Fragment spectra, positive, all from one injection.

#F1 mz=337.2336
peaks = [(335.205,6),(319.227,7,"C18H32NaO3+ (H2O lost)"),(296.257,26),(289.214,6,"C17H30NaO2+ (CH4O2 lost)"),(279.254,8),(278.248,19),(261.227,5),(237.137,5),(236.135,16),(235.131,100,"C12H20NaO3+ (C6H14O lost)"),(223.131,5,"C11H20NaO3+ (C7H14O lost)"),(221.116,8,"C11H18NaO3+ (C7H16O lost)"),(207.076,5),(202.113,5),(173.124,6),(170.110,6),(161.095,5,"C9H14NaO+ (C9H20O3 lost)"),(153.061,5),(149.096,13,"C10H13O+ (C8H21NaO3 lost)"),(133.103,5),(123.081,5,"C8H11O+"),(121.108,6)]
Call: Ion formula probably C18H34NaO4+. Confidence 0.69. Elutes at 6.4 min.
Ranked candidates for C18H34O4 [M+Na]+: Dibutyl sebacate, CCCCOC(=O)CCCCCCCCC(=O)OCCCC: 0.22 | something else: 0.78

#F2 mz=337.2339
peaks = [(335.202,4),(297.266,6),(296.254,21),(278.247,12),(248.133,5),(236.131,21),(235.130,100,"C12H20NaO3+ (C6H14O lost)")]
Call: Ion formula probably C18H34NaO4+. Confidence 0.69. Elutes at 6.4 min.
Ranked candidates for C18H34O4 [M+Na]+: Dibutyl sebacate, CCCCOC(=O)CCCCCCCCC(=O)OCCCC: 0.25 | something else: 0.75

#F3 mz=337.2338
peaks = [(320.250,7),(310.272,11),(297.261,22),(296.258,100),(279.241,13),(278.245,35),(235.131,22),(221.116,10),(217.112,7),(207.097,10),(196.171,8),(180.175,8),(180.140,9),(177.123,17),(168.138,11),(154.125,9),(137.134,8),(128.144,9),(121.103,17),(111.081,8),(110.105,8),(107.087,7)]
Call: Fragments with one fitting formula: 128.144 C8H18N+, 111.081 C7H11O+, 107.087 C8H11+. Elutes at 6.4 min.

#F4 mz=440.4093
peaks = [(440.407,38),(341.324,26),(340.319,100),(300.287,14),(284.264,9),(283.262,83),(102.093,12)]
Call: Ion formula probably C27H54NO3+. A better scan would help confirm this. Elutes at 6.7 min.

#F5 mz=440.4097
peaks = [(440.407,27,"C27H54NO3+ precursor"),(341.323,16),(340.320,100,"C21H42NO2+ (C6H12O lost)"),(300.291,14,"C18H38NO2+ (C9H16O lost)"),(284.266,14),(283.263,81,"C18H35O2+ (C9H19NO lost)"),(184.074,5),(145.100,7),(107.087,7),(103.096,4),(102.091,14,"C5H12NO+"),(95.088,7)]
Call: Likely formula C27H53NO3 ([M+H]+, ion C27H54NO3+). A better scan would help confirm this. Confidence 0.90. Elutes at 6.7 min.
Ranked candidates for C27H53NO3 [M+H]+: CCCCCCCCCCCCCCCC(=O)OCCN1C(C)(C)CC(O)CC1(C)C (in silico): 0.18 | something else: 0.82

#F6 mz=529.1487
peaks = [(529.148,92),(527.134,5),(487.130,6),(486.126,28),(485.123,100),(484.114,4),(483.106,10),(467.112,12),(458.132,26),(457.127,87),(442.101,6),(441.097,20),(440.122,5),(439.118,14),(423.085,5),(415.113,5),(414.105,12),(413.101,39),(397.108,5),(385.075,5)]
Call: Formula candidates: C22H29N2O11S+ 0.13. Elutes at 6.9 min.

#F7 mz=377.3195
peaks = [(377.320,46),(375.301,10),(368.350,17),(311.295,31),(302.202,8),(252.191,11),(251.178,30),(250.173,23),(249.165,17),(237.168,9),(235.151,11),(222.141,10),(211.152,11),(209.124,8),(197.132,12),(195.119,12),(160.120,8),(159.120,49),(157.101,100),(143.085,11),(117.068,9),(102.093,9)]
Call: Ion formula probably C28H41+. A better scan would help confirm this. Elutes at 7.0 min.

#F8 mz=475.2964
peaks = [(364.177,13),(363.171,53,"C20H28O4P+ (C8H16 lost)"),(308.113,13),(307.109,86,"C16H20O4P+ (C12H24 lost)"),(252.050,15),(251.046,100,"C12H12O4P+")]
Call: Likely formula C28H43O4P ([M+H]+, ion C28H44O4P+). Confidence 0.90. Elutes at 7.0 min.
Ranked candidates for C28H43O4P [M+H]+: bis(2,4-ditert-butylphenyl) hydrogen phosphate, CC(C)(C)c1ccc(OP(=O)(O)Oc2ccc(C(C)(C)C)cc2C(C)(C)C)c(C(C)(C)C)c1: 0.30 | bis(2,6-ditert-butylphenyl) hydrogen phosphate, CC(C)(C)c1cccc(C(C)(C)C)c1OP(=O)(O)Oc1c(C(C)(C)C)cccc1C(C)(C)C: 0.07 | CC(C)(C)CC(C)(C)c1ccc(OP(=O)(O)Oc2ccc(C(C)(C)CC(C)(C)C)cc2)cc1: 0.04 | bis(3,5-ditert-butylphenyl) hydrogen phosphate, CC(C)(C)c1cc(OP(=O)(O)Oc2cc(C(C)(C)C)cc(C(C)(C)C)c2)cc(C(C)(C)C)c1: 0.03 | something else: 0.56

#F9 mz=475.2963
peaks = [(364.173,9),(363.171,42,"C20H28O4P+ (C8H16 lost)"),(308.110,11),(307.109,72,"C16H20O4P+ (C12H24 lost)"),(252.049,10),(251.047,100,"C12H12O4P+")]
Call: Likely formula C28H43O4P ([M+H]+, ion C28H44O4P+). Confidence 0.89. Elutes at 7.1 min.
Ranked candidates for C28H43O4P [M+H]+: bis(2,4-ditert-butylphenyl) hydrogen phosphate, CC(C)(C)c1ccc(OP(=O)(O)Oc2ccc(C(C)(C)C)cc2C(C)(C)C)c(C(C)(C)C)c1: 0.30 | bis(2,6-ditert-butylphenyl) hydrogen phosphate, CC(C)(C)c1cccc(C(C)(C)C)c1OP(=O)(O)Oc1c(C(C)(C)C)cccc1C(C)(C)C: 0.07 | CC(C)(C)CC(C)(C)c1ccc(OP(=O)(O)Oc2ccc(C(C)(C)CC(C)(C)C)cc2)cc1: 0.04 | bis(3,5-ditert-butylphenyl) hydrogen phosphate, CC(C)(C)c1cc(OP(=O)(O)Oc2cc(C(C)(C)C)cc(C(C)(C)C)c2)cc(C(C)(C)C)c1: 0.03 | something else: 0.56

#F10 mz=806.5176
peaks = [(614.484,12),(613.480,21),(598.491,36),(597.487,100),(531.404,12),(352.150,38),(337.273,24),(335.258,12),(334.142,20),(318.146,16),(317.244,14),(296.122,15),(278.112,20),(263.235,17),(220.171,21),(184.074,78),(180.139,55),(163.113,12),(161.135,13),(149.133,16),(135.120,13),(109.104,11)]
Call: Fragments with one fitting formula: 163.113 C11H15O+, 149.133 C11H17+. Elutes at 7.1 min.

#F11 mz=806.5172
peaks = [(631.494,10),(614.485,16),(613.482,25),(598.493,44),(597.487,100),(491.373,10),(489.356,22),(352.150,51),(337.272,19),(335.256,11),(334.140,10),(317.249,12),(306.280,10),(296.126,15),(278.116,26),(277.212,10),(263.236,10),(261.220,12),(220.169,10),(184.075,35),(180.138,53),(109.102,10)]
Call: Fragments with one fitting formula: 109.102 C8H13+. Elutes at 7.2 min.

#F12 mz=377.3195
peaks = [(377.322,39,"C28H41+ precursor"),(252.182,8),(251.183,10),(238.162,5),(223.146,5),(211.148,6,"C16H19+ (C12H22 lost)"),(209.130,5),(198.139,8),(197.131,7),(195.114,8),(183.118,8,"C14H15+ (C14H26 lost)"),(171.115,8),(161.138,5),(160.125,10),(159.117,59,"C12H15+"),(158.107,11),(157.101,100,"C12H13+"),(149.132,9,"C11H17+"),(142.080,8),(123.124,7),(121.102,8),(109.103,5)]
Call: Ion formula probably C28H41+. This ion alone may not settle the call. Confidence 0.86. Elutes at 7.2 min.

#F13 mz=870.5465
peaks = [(870.553,15,"C46H81NO12P+ precursor"),(783.459,8),(782.462,12,"C41H69NO11P+ (C5H12O lost)"),(723.400,7),(628.317,6),(599.391,8,"C29H60O10P+"),(570.260,7),(569.249,9,"C28H42O10P+"),(541.259,6,"C27H42O9P+"),(445.254,10,"C33H33O+"),(445.166,6,"C27H25O6+"),(417.258,9),(388.181,7),(329.114,5,"C15H22O6P+"),(317.040,7),(304.090,10),(259.030,9),(245.016,10),(184.073,100,"C5H15NO4P+"),(165.088,5),(163.110,6),(146.983,10)]
Call: Ion formula probably C46H81NO12P+. Class: Glycerophospholipids. Confidence 0.63. Elutes at 7.2 min.

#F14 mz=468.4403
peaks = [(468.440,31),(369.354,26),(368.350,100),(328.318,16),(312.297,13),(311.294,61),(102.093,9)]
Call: Ion formula probably C29H58NO3+. The call may need more than this one scan. Elutes at 7.2 min.

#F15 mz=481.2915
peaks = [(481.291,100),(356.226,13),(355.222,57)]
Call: Ion formula probably C28H42NaO5+. A better scan would help confirm this. Elutes at 7.3 min.

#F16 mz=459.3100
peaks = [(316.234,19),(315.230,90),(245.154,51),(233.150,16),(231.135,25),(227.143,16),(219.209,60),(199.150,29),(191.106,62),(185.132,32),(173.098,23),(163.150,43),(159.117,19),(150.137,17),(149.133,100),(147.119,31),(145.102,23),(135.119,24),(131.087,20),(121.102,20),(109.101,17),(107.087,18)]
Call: Ion formula probably C28H43O5+. This ion alone may not settle the call. Elutes at 7.3 min.

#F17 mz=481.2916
peaks = [(481.290,100,"C28H42NaO5+ precursor"),(373.237,4),(356.229,9),(355.224,71,"C21H32NaO3+ (C7H10O2 lost)")]
Call: Likely formula C28H42O5 ([M+Na]+, ion C28H42NaO5+). Class: Prenol lipids. A better scan would help confirm this. Confidence 0.78. Elutes at 7.3 min.
Ranked candidates for C28H42O5 [M+Na]+: Chaxine B, CC(C)C(C)C=CC(C)C1CCC2C(=CC(=O)OC3(C)CCC(O)CC3=O)C(=O)CCC21C: 0.29 | CC(C)C(C)C=CC(C)C1CCC2C(=CC(=O)OC3CCC(C)(O)C(=O)C3)C(=O)CCC21C: 0.04 | something else: 0.67

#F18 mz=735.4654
peaks = [(648.382,27,"C34H57NaO10+•"),(647.374,75,"C34H56NaO10+ (C5H12O lost)"),(613.369,29),(577.368,22),(576.361,22),(575.357,74,"C31H52NaO8+ (C8H16O3 lost)"),(557.343,28),(501.279,33),(488.267,32),(487.266,100,"C26H40NaO7+"),(485.291,22,"C27H42NaO6+"),(463.268,38),(447.234,53,"C23H36NaO7+"),(435.239,23,"C24H35O7+"),(423.233,33),(407.240,21,"C21H36NaO6+"),(391.243,34,"C30H31+"),(335.222,40,"C20H31O4+"),(263.126,52,"C13H20NaO4+"),(247.127,24),(211.059,26,"C8H12NaO5+"),(207.100,31,"C10H16NaO3+")]
Call: Ion formula probably C39H68NaO11+. Confidence 0.51. Elutes at 7.4 min.

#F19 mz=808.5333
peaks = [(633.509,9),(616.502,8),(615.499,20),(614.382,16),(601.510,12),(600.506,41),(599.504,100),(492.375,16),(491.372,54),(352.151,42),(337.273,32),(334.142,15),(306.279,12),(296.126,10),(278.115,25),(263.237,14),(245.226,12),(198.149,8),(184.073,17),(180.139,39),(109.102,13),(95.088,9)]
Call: Fragments with one fitting formula: 109.102 C8H13+. Elutes at 7.4 min.

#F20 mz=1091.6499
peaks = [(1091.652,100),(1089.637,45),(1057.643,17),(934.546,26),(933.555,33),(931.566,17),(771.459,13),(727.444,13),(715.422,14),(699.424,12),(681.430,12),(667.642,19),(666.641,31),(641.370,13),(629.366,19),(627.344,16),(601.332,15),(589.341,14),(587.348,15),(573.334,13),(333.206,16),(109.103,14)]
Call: Not annotated. Elutes at 7.5 min.

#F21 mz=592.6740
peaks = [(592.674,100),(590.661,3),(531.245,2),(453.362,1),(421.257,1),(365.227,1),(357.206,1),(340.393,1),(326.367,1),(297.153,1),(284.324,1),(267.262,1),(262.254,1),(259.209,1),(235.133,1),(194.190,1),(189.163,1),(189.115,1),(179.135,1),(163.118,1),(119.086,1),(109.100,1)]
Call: Ion formula probably C41H86N+. A better scan would help confirm this. Elutes at 7.7 min.

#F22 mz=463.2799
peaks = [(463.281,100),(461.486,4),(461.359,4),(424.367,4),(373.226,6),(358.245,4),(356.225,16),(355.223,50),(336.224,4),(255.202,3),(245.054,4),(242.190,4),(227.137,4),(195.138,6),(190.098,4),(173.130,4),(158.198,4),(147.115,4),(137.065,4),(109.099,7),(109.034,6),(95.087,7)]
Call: Ion formula probably C28H40NaO4+. A better scan would help confirm this. Elutes at 7.8 min.

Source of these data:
Organism: Trachymyrmex septentrionalis fungus garden with fungus
Mass spectrometer: maXis
Method: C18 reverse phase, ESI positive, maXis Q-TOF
Extract: dichloromethane-methanol 2:1
Material: fungus garden
Strain: JKS1884
Data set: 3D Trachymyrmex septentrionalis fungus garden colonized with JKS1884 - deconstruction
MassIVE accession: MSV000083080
